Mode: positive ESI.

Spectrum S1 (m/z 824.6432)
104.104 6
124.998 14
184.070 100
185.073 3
Ion formula probably C48H89NO7P+. The selected precursor is its M+2 isotope peak. Retention time: 716 s. Energy setting: 64.

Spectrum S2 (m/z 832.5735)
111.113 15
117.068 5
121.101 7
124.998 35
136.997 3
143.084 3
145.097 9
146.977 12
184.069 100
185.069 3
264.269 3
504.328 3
Ion formula probably C48H83NO8P+. This scan alone may not settle the call. Much of the strong signal is not assigned to this ion. Retention time: 680 s. Energy setting: 64.

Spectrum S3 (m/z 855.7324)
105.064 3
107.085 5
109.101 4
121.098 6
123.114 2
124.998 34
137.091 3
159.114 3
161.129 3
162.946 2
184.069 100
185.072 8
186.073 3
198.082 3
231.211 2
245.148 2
Ion formula probably C55H99O6+. Another ion of the same compound would help confirm this. Much of the strong signal is not assigned to this ion. Retention time: 713 s. Energy setting: 66.

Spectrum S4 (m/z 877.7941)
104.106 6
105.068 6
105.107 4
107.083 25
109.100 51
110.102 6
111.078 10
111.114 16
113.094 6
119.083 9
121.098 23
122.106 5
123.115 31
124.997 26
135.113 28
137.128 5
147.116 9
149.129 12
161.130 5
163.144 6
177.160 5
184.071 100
By mass alone: 161.130 C12H17+, 147.116 C11H15+, 109.100 C8H13+, 104.106 C5H14NO+. Retention time: 715 s. Energy setting: 68.

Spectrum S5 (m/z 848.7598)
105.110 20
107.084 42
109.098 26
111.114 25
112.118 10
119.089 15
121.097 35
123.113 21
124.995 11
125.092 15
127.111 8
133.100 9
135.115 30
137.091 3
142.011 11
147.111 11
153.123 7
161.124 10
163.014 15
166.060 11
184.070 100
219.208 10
By mass alone: 147.111 C6H15N2O2+, 135.115 C10H15+, 133.100 C10H13+, 107.084 C8H11+. Retention time: 715 s. Energy setting: 65.

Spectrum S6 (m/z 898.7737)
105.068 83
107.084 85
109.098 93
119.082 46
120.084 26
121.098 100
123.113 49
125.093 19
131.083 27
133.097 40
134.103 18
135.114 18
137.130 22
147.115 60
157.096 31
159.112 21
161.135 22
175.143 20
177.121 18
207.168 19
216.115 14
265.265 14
Composition C57H104NO6+; not identified further. This scan alone may not settle the call. Much of the strong signal is not assigned to this ion. Retention time: 709 s. Energy setting: 69.

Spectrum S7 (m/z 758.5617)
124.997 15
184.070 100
Composition C42H81NO8P+; not identified further. This scan alone may not settle the call. Retention time: 721 s. Energy setting: 58.

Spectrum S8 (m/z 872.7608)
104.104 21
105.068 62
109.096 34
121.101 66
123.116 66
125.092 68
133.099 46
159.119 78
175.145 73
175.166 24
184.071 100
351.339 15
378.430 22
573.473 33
By mass alone: 123.116 C9H15+, 121.101 C9H13+. Retention time: 712 s. Energy setting: 67.

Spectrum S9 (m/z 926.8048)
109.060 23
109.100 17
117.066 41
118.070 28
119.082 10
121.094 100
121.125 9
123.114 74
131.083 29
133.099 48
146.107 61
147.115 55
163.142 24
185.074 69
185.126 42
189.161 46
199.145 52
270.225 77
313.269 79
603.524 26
Composition C59H108NO6+; not identified further. This scan alone may not settle the call. Much of the strong signal is not assigned to this ion. Retention time: 712 s. Energy setting: 72.

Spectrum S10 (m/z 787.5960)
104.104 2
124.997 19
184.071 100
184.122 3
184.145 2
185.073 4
Composition C44H85NO8P+; not identified further. The selected precursor is its M+1 isotope peak. Confidence 0.98. Retention time: 705 s. Energy setting: 61.

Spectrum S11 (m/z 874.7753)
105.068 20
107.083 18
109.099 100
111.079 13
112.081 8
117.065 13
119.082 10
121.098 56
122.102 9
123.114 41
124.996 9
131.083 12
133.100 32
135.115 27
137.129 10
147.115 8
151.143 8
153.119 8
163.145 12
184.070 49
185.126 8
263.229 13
By mass alone: 147.115 C11H15+, 133.100 C10H13+. Retention time: 709 s. Energy setting: 68.

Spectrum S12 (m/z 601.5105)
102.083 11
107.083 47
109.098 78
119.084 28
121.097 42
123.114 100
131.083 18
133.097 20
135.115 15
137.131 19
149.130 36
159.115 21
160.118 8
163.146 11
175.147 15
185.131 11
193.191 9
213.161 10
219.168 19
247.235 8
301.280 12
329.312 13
Ion formula probably C39H69O4+. This scan alone may not settle the call. Much of the strong signal is not assigned to this ion. Retention time: 718 s. Energy setting: 46.

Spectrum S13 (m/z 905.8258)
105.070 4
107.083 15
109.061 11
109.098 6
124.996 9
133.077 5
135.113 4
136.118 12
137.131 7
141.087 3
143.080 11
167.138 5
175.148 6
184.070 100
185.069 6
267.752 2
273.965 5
By mass alone: 143.080 C6H11N2O2+, 137.131 C10H17+. Retention time: 721 s. Energy setting: 70.

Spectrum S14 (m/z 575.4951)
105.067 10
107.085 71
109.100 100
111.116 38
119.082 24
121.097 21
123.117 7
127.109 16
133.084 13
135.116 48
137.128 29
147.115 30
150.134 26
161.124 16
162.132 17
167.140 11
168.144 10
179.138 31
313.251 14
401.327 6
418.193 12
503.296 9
By mass alone: 147.115 C11H15+, 135.116 C10H15+, 111.116 C8H15+, 109.100 C8H13+, 107.085 C8H11+. Retention time: 713 s. Energy setting: 44.

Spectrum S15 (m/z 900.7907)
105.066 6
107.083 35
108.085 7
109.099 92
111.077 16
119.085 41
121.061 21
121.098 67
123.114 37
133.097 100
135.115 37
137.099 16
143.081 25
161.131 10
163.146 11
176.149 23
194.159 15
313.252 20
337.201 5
Composition C57H106NO6+; not identified further. This scan alone may not settle the call. Much of the strong signal is not assigned to this ion. Retention time: 712 s. Energy setting: 69.6.

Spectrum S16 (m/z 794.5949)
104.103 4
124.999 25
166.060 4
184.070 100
Ion formula probably C46H83NO7P+. The selected precursor is its M+2 isotope peak. Retention time: 690 s. Energy setting: 61.1.

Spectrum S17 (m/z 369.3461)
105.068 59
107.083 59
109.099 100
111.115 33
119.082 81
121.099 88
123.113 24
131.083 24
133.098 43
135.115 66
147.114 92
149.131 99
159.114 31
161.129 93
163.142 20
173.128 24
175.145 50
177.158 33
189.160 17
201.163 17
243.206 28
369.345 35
By mass alone: 163.142 C7H19N2O2+, 149.131 C11H17+. Retention time: 708 s. Energy setting: 27.

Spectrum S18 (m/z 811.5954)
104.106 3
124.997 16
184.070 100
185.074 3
Composition C46H85NO8P+; not identified further. The selected precursor is its M+1 isotope peak. Confidence 0.98. Retention time: 684 s. Energy setting: 62.

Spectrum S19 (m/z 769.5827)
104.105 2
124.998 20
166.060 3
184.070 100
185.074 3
Ion formula probably C44H83NO7P+. The selected precursor is its M+1 isotope peak. Retention time: 690 s. Energy setting: 59.1.

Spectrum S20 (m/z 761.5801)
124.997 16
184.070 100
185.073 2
Composition C42H83NO8P+; not identified further. The selected precursor is its M+1 isotope peak. Retention time: 700 s. Energy setting: 58.

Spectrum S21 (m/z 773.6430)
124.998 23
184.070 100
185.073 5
Ion formula probably C44H90N2O6P+. This scan alone may not settle the call. Retention time: 709 s. Energy setting: 59.

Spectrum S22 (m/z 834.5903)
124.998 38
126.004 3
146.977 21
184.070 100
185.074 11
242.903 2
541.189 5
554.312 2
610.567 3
Composition C48H85NO8P+; not identified further. This scan alone may not settle the call. Retention time: 719 s. Energy setting: 64.3.

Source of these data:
Organism: Homo sapiens
Mass spectrometer: Agilent 6550 QTOF
Method: RPLC positive mode
Clinical group: unexplained infertility
Material: follicular fluid
Sample: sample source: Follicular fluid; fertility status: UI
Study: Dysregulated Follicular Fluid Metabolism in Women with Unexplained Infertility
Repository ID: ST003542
